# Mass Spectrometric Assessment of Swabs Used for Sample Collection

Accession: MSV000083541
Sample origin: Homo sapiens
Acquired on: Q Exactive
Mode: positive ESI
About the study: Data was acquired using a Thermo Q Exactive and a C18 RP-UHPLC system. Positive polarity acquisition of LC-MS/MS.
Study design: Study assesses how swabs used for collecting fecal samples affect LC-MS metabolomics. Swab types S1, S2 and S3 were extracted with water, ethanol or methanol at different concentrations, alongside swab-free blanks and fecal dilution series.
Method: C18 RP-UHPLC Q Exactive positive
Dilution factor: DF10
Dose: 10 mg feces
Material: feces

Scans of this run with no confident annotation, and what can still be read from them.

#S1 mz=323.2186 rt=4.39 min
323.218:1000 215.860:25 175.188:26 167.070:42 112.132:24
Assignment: Ion formula probably C17H32NaO4+. This ion alone may not settle the call.

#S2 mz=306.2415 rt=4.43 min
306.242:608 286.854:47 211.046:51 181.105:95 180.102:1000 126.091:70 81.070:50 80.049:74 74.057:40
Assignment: Small ions: 80.049 C5H6N+. Tentative formulas, best first: C19H32NO2+, score 0.22. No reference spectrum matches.

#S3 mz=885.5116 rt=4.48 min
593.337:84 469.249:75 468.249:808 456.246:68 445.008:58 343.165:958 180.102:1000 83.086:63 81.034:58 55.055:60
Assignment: Small ions: 83.086 C6H11+, 81.034 C5H5O+, 55.055 C4H7+. No formula scored well. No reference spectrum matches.

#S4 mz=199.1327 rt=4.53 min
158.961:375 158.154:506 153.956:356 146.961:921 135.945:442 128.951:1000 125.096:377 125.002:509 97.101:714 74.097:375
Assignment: Ion formula C11H19O3+; adduct and structure open. This scan alone may not settle the call. Some main peaks are unassigned, so the spectrum may be mixed.

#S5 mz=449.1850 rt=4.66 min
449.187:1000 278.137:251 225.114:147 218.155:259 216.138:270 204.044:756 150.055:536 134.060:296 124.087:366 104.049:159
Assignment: Likely formula C21H28N4O5S ([M+H]+, ion C21H29N4O5S+).
Chance of each structure for C21H28N4O5S [M+H]+: CCCCCC(=O)CC(Nc1ccc(S(=O)(=O)Nc2nc(C)cc(C)n2)cc1)C(=O)O (in silico), p=0.11; none of these, p=0.89

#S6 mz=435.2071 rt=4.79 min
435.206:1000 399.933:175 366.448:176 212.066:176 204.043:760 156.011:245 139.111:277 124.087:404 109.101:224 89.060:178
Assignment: Small ions: 124.087 C6H10N3+, 109.101 C8H13+, 89.060 C4H9O2+. No formula scored well. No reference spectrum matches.

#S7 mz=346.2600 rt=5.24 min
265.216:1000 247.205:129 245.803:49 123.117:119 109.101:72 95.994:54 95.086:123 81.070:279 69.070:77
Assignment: Ion formula probably C18H36NO5+. This scan alone may not settle the call.

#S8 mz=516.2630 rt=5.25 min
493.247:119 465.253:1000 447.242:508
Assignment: Tentative formulas, best first: C25H42NO8S+, score 0.78. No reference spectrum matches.

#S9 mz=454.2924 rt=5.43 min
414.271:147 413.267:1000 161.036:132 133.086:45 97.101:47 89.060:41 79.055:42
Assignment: Tentative formulas, best first: C21H45NO7P+, score 0.64. Top candidate: [M+H]+ of C21H44NO7P. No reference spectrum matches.

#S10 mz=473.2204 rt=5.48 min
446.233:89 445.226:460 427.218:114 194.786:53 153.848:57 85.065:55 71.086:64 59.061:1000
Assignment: Neutral losses: CO to 445.226. Small ions: 85.065 C5H9O+, 71.086 C5H11+, 59.061 C2H7N2+. Tentative formulas, best first: C32H29N2O2+, score 0.09. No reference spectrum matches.

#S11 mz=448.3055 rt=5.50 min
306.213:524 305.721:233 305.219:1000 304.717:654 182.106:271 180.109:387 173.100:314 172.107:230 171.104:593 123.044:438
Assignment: Ion formula C26H42NO5+; adduct and structure open. Some main peaks are unassigned, so the spectrum may be mixed.

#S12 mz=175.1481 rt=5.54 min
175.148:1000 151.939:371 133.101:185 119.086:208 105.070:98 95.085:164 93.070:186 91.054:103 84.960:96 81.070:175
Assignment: Neutral losses: C3H6 to 133.101, C4H8 to 119.086. Ion formula probably C13H19+.

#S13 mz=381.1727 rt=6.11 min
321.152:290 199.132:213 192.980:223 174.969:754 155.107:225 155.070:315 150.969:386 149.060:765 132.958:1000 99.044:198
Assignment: Neutral losses: C2H4O2 to 321.152. Small ions: 155.107 C9H15O2+, 155.070 C8H11O3+, 99.044 C5H7O2+. No formula scored well. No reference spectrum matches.

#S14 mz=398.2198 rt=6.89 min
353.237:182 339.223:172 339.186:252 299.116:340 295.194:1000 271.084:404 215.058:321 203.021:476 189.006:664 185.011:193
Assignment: No formula scored well. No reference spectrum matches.

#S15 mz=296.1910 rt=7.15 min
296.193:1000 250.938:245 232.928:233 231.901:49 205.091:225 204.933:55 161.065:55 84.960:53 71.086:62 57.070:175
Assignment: Small ions: 71.086 C5H11+, 57.070 C4H9+. No formula scored well. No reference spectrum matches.

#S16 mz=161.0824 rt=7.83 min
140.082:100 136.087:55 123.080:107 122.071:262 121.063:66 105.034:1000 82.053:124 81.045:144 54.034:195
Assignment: Ion formula C8H9N4+; adduct and structure open.

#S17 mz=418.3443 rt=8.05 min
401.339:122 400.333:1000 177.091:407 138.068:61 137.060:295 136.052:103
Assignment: Neutral losses: H2O to 400.333. Tentative formulas, best first: C25H44N3O2+, score 0.51. Top candidate: [M+H]+ of C25H43N3O2. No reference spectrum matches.

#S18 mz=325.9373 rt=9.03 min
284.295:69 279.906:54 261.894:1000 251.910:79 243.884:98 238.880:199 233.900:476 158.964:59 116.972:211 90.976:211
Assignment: Likely inorganic or metal-containing ion.
